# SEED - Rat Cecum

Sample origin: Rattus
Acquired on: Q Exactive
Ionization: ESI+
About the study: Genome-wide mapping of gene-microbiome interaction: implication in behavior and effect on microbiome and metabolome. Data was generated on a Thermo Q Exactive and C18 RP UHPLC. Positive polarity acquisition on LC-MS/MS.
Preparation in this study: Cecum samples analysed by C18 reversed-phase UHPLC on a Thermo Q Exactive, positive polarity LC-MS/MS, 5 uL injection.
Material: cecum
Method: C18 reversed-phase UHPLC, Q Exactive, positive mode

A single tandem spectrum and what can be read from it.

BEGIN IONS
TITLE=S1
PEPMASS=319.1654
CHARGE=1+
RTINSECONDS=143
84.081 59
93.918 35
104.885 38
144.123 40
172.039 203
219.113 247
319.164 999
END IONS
Likely formula C17H22N2O4 ([M+H]+, ion C17H23N2O4+). Estimated probability 0.74.
Annotated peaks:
84.081: C5H10N+
172.039: C10H6NO2+
219.113: C12H15N2O2+
319.164: C17H23N2O4+ (precursor)
